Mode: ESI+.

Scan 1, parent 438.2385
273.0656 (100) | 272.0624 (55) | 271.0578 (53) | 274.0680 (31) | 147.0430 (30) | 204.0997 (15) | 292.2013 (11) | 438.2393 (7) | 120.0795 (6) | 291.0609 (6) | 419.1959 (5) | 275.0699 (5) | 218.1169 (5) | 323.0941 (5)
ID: Ion formula C25H32N3O4+; adduct and structure open. Much of the strong signal is not assigned to this ion. RT = 198 s

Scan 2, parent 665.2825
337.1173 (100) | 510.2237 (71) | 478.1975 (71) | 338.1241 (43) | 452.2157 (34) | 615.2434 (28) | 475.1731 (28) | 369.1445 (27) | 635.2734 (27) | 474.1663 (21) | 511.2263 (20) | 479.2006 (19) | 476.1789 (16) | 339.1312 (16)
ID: C34H41N4O10+; most likely C34H40N4O10 as [M+H]+. No structure assigned. Class: Tetrapyrroles and derivatives. A better scan would help confirm this. RT = 209 s.
Peak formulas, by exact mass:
- 635.2734: C33H39N4O9+
- 615.2434: C33H35N4O8+
- 475.1731: C28H27O7+
- 339.1312: C19H19N2O4+
- 337.1173: C19H17N2O4+

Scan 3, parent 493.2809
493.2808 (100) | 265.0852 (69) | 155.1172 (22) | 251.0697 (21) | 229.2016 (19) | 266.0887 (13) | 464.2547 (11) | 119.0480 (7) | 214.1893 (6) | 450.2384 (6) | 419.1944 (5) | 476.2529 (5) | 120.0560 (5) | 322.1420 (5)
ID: Tentatively O=C1C2c3cc(ccc3OC2c2ccc(O)cc2)C2CC(O)=NCCCN1CCCCNCCCN2 or a related isomer (C28H36N4O4, [M+H]+). RT = 171 s.
Ranked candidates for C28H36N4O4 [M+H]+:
- 0.35 O=C1C2c3cc(ccc3OC2c2ccc(O)cc2)C2CC(O)=NCCCN1CCCCNCCCN2
- 0.12 O=C1CC2NCCCNCCCCN(CCCN1)C(=O)C=Cc1ccc(O)c(c1)Oc1ccc2cc1
- 0.11 O=C1CC2NCCCNCCCCN(CCCN1)C(=O)C1c3c(cccc32)OC1c1ccc(O)cc1
- 0.06 O=C1CC2NCCCCNCCCN(CCCN1)C(=O)C1c3cc2ccc3OC1c1ccc(O)cc1
- 0.36 not listed
Peak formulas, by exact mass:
- 493.2808: precursor
- 476.2529: C28H34N3O4+
- 464.2547: C27H34N3O4+
- 450.2384: C26H32N3O4+
- 419.1944: C25H27N2O4+
- 322.1420: C20H20NO3+
- 265.0852: C17H13O3+
- 251.0697: C16H11O3+
- 229.2016: C11H25N4O+
- 214.1893: C11H24N3O+
- 155.1172: C8H15N2O+
- 120.0560: C6H6N3+
- 119.0480: C8H7O+

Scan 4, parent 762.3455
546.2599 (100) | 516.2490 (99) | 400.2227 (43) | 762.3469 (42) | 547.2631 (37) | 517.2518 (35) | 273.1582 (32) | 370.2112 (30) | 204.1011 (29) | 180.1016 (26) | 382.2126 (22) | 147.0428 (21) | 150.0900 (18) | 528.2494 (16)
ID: Tentative composition C37H52N3O14+. RT = 191 s.
Peak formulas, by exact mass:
- 762.3469: precursor
- 273.1582: C16H21N2O2+
- 204.1011: C12H14NO2+
- 180.1016: C10H14NO2+
- 150.0900: C9H12NO+
- 147.0428: C9H7O2+

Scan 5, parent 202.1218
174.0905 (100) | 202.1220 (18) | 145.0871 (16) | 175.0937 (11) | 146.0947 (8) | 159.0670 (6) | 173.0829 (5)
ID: Tentatively 6-ethoxy-2,4-dimethylquinoline, CCOc1ccc2nc(C)cc(C)c2c1 (C13H15NO, [M+H]+). Class: Quinolines and derivatives. RT = 191 s.
Ranked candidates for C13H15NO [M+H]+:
- 0.68 6-ethoxy-2,4-dimethylquinoline, CCOc1ccc2nc(C)cc(C)c2c1
- 0.32 not listed
Peak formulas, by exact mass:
- 202.1220: precursor
- 174.0905: C11H12NO+
- 146.0947: C10H12N+

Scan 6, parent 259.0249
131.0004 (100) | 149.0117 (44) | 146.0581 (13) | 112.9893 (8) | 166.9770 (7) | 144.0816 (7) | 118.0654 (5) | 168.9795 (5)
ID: Likely metal adduct ion. RT = 73 s

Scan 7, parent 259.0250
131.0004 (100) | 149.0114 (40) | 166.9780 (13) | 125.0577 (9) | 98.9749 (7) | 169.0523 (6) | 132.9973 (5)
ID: Likely metal adduct ion. RT = 110 s

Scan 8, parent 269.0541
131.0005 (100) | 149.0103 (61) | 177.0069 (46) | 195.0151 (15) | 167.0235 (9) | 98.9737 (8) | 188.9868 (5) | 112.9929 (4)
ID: Likely metal adduct ion. RT = 98 s

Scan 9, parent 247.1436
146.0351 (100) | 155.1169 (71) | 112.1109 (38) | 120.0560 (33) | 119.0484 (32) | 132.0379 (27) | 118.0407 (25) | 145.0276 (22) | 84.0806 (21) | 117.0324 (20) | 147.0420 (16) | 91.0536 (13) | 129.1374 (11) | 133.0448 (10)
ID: Formula candidates: C14H19N2O2+ (83% of fragment height). Assuming C14H19N2O2+: main product ions: 155.1169 C8H15N2O+, 147.0420 C9H7O2+, 145.0276 C9H5O2+, 119.0484 C8H7O+, 117.0324 C8H5O+, 112.1109 C7H14N+, 91.0536 C7H7+, 84.0806 C5H10N+. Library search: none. RT = 174 s

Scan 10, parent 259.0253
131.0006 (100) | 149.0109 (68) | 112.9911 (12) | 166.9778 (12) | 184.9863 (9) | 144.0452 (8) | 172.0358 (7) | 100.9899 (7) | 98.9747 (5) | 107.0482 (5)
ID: Likely metal adduct ion. RT = 117 s

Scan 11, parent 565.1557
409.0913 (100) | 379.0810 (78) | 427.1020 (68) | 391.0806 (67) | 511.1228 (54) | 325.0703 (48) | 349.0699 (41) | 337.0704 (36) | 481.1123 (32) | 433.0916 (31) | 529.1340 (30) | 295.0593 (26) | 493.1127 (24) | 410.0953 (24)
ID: Ion formula C26H29O14+; adduct and structure open. Class: Flavonoids. RT = 179 s.
Peak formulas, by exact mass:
- 529.1340: C26H25O12+
- 511.1228: C26H23O11+
- 493.1127: C26H21O10+
- 481.1123: C25H21O10+
- 427.1020: C22H19O9+
- 337.0704: C19H13O6+
- 325.0703: C18H13O6+
- 295.0593: C17H11O5+

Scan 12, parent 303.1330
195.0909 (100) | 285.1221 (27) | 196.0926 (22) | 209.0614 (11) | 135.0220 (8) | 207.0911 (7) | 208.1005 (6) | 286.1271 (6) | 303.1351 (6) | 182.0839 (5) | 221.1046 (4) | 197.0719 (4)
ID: Tentatively Aspergillspin B, OCC(O)C(O)CC(O)c1nccc2c1[nH]c1ccccc12 (C16H18N2O4, [M+H]+). Class: Harmala alkaloids. RT = 127 s.
Ranked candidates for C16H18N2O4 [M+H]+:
- 0.61 Aspergillspin B, OCC(O)C(O)CC(O)c1nccc2c1[nH]c1ccccc12
- 0.39 not listed
Peak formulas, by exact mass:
- 303.1351: precursor
- 285.1221: C16H17N2O3+
- 221.1046: C15H13N2+
- 207.0911: C14H11N2+
- 195.0909: C13H11N2+

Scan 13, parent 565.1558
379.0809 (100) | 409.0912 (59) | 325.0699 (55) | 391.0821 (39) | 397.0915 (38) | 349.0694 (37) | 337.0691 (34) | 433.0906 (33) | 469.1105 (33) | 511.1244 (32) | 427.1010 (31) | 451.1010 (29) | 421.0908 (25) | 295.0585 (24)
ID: Ion formula C26H29O14+; adduct and structure open. RT = 175 s.
Peak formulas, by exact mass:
- 511.1244: C26H23O11+
- 469.1105: C24H21O10+
- 451.1010: C24H19O9+
- 433.0906: C24H17O8+
- 427.1010: C22H19O9+
- 421.0908: C23H17O8+
- 397.0915: C21H17O8+
- 391.0821: C15H19O12+
- 337.0691: C19H13O6+
- 325.0699: C18H13O6+
- 295.0585: C17H11O5+

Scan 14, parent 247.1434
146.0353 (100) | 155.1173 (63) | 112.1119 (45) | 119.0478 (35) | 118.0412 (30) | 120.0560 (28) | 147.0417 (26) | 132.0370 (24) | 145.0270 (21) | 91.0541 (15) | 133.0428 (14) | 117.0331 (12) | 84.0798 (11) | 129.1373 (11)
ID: Formula candidates: C14H19N2O2+ (73% of fragment height). Assuming C14H19N2O2+: assigned ions: 155.1173 C8H15N2O+, 145.0270 C9H5O2+, 119.0478 C8H7O+, 117.0331 C8H5O+, 112.1119 C7H14N+, 91.0541 C7H7+, 84.0798 C5H10N+. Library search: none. RT = 171 s

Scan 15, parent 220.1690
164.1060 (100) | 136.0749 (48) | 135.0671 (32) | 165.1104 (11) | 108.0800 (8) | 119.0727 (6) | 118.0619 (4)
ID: Tentatively 6-Ethoxy-2,3,4-trimethyl-1,2,3,4-tetrahydroquinoline, CCOc1ccc2c(c1)C(C)CC(C)(C)N2 (C14H21NO, [M+H]+). Class: Quinolines and derivatives. RT = 219 s.
Ranked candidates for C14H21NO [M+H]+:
- 0.57 6-Ethoxy-2,3,4-trimethyl-1,2,3,4-tetrahydroquinoline, CCOc1ccc2c(c1)C(C)CC(C)(C)N2
- 0.22 8-ethoxy-2,2,4-trimethyl-3,4-dihydro-1H-quinoline, CCOc1cccc2c1NC(C)(C)CC2C
- 0.05 7-ethoxy-2,2,4-trimethyl-3,4-dihydro-1H-quinoline, CCOc1ccc2c(c1)NC(C)(C)CC2C
- 0.04 7-ethoxy-1,1,3-trimethyl-2,3-dihydroinden-4-amine, CCOc1ccc(N)c2c1C(C)(C)CC2C
- 0.12 not listed
Peak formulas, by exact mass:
- 164.1060: C10H14NO+
- 136.0749: C8H10NO+
- 108.0800: C7H10N+

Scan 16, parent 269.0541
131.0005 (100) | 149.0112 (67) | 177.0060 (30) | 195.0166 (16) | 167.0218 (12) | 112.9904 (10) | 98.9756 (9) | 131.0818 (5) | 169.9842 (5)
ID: Likely metal adduct ion. RT = 79 s

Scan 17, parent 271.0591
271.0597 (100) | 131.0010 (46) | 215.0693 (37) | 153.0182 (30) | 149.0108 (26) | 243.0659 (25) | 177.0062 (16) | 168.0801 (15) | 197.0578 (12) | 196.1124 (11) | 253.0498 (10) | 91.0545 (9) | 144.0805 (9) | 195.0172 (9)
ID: Ion formula C15H11O5+; adduct and structure open. RT = 199 s

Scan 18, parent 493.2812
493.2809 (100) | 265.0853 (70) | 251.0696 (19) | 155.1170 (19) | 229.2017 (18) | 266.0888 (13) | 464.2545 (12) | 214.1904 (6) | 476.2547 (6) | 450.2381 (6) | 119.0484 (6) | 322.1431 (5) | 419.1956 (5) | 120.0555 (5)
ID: Tentatively O=C1C2c3cc(ccc3OC2c2ccc(O)cc2)C2CC(O)=NCCCN1CCCCNCCCN2 or a related isomer (C28H36N4O4, [M+H]+). RT = 176 s.
Ranked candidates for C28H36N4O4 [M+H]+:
- 0.35 O=C1C2c3cc(ccc3OC2c2ccc(O)cc2)C2CC(O)=NCCCN1CCCCNCCCN2
- 0.12 O=C1CC2NCCCNCCCCN(CCCN1)C(=O)C=Cc1ccc(O)c(c1)Oc1ccc2cc1
- 0.11 O=C1CC2NCCCNCCCCN(CCCN1)C(=O)C1c3c(cccc32)OC1c1ccc(O)cc1
- 0.06 O=C1CC2NCCCCNCCCN(CCCN1)C(=O)C1c3cc2ccc3OC1c1ccc(O)cc1
- 0.36 not listed
Peak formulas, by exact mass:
- 493.2809: precursor
- 476.2547: C28H34N3O4+
- 464.2545: C27H34N3O4+
- 450.2381: C26H32N3O4+
- 419.1956: C25H27N2O4+
- 322.1431: C20H20NO3+
- 265.0853: C17H13O3+
- 251.0696: C16H11O3+
- 229.2017: C11H25N4O+
- 214.1904: C11H24N3O+
- 155.1170: C8H15N2O+
- 120.0555: C6H6N3+
- 119.0484: C8H7O+

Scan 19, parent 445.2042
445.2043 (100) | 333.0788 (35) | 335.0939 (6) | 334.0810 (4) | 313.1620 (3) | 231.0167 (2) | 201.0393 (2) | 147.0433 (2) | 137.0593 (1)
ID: Tentatively 1-Octen-3-yl primeveroside, C=CC(CCCCC)OC1OC(COC2OCC(O)C(O)C2O)C(O)C(O)C1O or a related isomer (C19H34O10, [M+Na]+). Class: Fatty Acyls. RT = 225 s.
Ranked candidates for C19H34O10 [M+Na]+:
- 0.33 1-Octen-3-yl primeveroside, C=CC(CCCCC)OC1OC(COC2OCC(O)C(O)C2O)C(O)C(O)C1O
- 0.67 not listed
Peak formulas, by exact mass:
- 445.2043: precursor
- 333.0788: C11H18NaO10+
- 201.0393: C8H9O6+
- 147.0433: C9H7O2+
- 137.0593: C8H9O2+

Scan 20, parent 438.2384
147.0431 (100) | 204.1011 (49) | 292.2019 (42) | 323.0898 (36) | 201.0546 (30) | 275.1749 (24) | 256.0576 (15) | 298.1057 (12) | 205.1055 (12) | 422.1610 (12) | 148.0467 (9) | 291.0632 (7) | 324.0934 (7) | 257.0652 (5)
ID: [M+H]+ of C25H31N3O4; probably Dicoumaroyl Spermidine, O=C(C=Cc1ccc(O)cc1)NCCCCNCCCNC(=O)C=Cc1ccc(O)cc1 or a near isomer. RT = 191 s.
Ranked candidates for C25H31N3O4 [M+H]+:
- 0.40 Dicoumaroyl Spermidine, O=C(C=Cc1ccc(O)cc1)NCCCCNCCCNC(=O)C=Cc1ccc(O)cc1
- 0.10 O=C1CC(c2ccc(O)cc2)NCCCN(C(=O)C=Cc2ccc(O)cc2)CCCCN1
- 0.50 not listed
Peak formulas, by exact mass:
- 298.1057: C17H16NO4+
- 275.1749: C16H23N2O2+
- 256.0576: C14H10NO4+
- 204.1011: C12H14NO2+
- 201.0546: C12H9O3+
- 147.0431: C9H7O2+

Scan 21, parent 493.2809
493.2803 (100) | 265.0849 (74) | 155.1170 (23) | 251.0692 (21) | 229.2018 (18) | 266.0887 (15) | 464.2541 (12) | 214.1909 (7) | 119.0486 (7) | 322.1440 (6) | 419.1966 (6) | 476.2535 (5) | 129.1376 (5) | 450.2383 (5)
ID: Tentatively O=C1C2c3cc(ccc3OC2c2ccc(O)cc2)C2CC(O)=NCCCN1CCCCNCCCN2 or a related isomer (C28H36N4O4, [M+H]+). RT = 173 s.
Ranked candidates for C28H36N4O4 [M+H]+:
- 0.35 O=C1C2c3cc(ccc3OC2c2ccc(O)cc2)C2CC(O)=NCCCN1CCCCNCCCN2
- 0.12 O=C1CC2NCCCNCCCCN(CCCN1)C(=O)C=Cc1ccc(O)c(c1)Oc1ccc2cc1
- 0.11 O=C1CC2NCCCNCCCCN(CCCN1)C(=O)C1c3c(cccc32)OC1c1ccc(O)cc1
- 0.06 O=C1CC2NCCCCNCCCN(CCCN1)C(=O)C1c3cc2ccc3OC1c1ccc(O)cc1
- 0.36 not listed
Peak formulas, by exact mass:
- 493.2803: precursor
- 476.2535: C28H34N3O4+
- 464.2541: C27H34N3O4+
- 450.2383: C26H32N3O4+
- 419.1966: C25H27N2O4+
- 322.1440: C20H20NO3+
- 265.0849: C17H13O3+
- 251.0692: C16H11O3+
- 229.2018: C11H25N4O+
- 214.1909: C11H24N3O+
- 155.1170: C8H15N2O+
- 129.1376: C7H17N2+
- 119.0486: C8H7O+

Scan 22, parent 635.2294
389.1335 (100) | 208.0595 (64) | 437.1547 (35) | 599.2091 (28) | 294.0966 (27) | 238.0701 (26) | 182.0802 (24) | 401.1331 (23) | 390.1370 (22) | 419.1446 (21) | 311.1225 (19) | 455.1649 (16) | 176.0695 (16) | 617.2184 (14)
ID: Neutral losses: H2O to 617.2184, 2 H2O to 599.2091, C6H12O6 to 455.1649, C12H20O10 to 311.1225. No formula scored well. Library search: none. RT = 32 s

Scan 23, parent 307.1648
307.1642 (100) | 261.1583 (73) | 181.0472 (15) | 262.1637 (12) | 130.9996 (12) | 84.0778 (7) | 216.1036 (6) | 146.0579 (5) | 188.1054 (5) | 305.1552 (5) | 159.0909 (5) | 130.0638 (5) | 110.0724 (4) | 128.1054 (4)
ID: Neutral losses: CH2O2 to 261.1583. Formula candidates: C16H23N2O4+ (64% of fragment height). If right, neutral C16H22N2O4, [M+H]+. Assuming C16H23N2O4+: main product ions: 261.1583 C15H21N2O2+, 188.1054 C12H14NO+, 181.0472 C9H9O4+, 159.0909 C10H11N2+, 146.0579 C9H8NO+, 130.0638 C9H8N+, 128.1054 C7H14NO+. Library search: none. RT = 42 s

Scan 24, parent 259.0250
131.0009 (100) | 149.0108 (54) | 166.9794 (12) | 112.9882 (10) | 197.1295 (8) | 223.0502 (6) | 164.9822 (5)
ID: Likely metal adduct ion. RT = 76 s

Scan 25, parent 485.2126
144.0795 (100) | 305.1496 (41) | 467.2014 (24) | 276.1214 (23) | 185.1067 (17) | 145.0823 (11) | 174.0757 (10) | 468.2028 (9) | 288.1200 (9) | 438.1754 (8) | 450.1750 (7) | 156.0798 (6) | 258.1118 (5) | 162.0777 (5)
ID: Neutral losses: H2O to 467.2014, C6H12O6 to 305.1496. By mass alone: 156.0798 C11H10N+. No formula scored well. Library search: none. RT = 67 s

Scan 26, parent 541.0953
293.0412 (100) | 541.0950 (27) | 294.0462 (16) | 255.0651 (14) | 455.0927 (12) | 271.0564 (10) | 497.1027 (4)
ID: [M+Na]+ of C24H22O13; probably O=C(O)CC(=O)OCC1OC(Oc2cc(O)c3c(=O)cc(-c4ccc(O)cc4)oc3c2)C(O)C(O)C1O or a near isomer. RT = 220 s.
Ranked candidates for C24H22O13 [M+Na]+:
- 0.26 O=C(O)CC(=O)OCC1OC(Oc2cc(O)c3c(=O)cc(-c4ccc(O)cc4)oc3c2)C(O)C(O)C1O
- 0.05 Malonylgenistin, O=C(O)CC(=O)OCC1OC(Oc2cc(O)c3c(=O)c(-c4ccc(O)cc4)coc3c2)C(O)C(O)C1O
- 0.69 not listed
Peak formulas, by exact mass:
- 541.0950: precursor
- 497.1027: C23H22NaO11+
- 455.0927: C21H20NaO10+
- 255.0651: C15H11O4+

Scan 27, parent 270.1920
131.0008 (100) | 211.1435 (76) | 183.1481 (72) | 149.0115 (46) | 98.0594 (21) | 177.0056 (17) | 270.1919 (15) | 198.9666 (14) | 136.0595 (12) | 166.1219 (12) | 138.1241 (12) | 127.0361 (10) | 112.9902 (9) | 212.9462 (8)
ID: Ion formula C12H24N5O2+; adduct and structure open. A better scan would help confirm this. Much of the strong signal is not assigned to this ion. RT = 45 s

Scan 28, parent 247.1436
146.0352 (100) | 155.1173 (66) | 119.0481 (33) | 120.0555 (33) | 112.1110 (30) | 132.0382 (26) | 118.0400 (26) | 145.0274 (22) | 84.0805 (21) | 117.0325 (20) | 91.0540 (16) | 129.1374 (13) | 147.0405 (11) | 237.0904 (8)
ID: Formula candidates: C14H19N2O2+ (81% of fragment height). Assuming C14H19N2O2+: peaks explained: 155.1173 C8H15N2O+, 145.0274 C9H5O2+, 119.0481 C8H7O+, 117.0325 C8H5O+, 112.1110 C7H14N+, 91.0540 C7H7+, 84.0805 C5H10N+. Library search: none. RT = 176 s

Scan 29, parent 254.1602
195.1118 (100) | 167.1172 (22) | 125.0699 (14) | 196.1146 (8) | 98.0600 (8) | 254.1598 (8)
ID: Tentatively Verpacamide A, NC(N)=NCCCC1NC(=O)C2CCCN2C1=O or a related isomer (C11H19N5O2, [M+H]+). Class: Carboxylic acids and derivatives. RT = 22 s.
Ranked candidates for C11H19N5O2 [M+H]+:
- 0.68 Verpacamide A, NC(N)=NCCCC1NC(=O)C2CCCN2C1=O
- 0.32 not listed
Peak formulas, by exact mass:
- 254.1598: precursor
- 195.1118: C10H15N2O2+
- 167.1172: C9H15N2O+
- 125.0699: C6H9N2O+
- 98.0600: C5H8NO+

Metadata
Organism or sample type: Mus musculus
MS platform: maXis
Study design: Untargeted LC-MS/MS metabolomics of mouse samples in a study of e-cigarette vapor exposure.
Extract: methanol
Method: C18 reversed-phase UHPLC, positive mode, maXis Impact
Project: SEED - - E-cig
Tags: E-cig vapor, mouse, untargeted, metabolome
Accession: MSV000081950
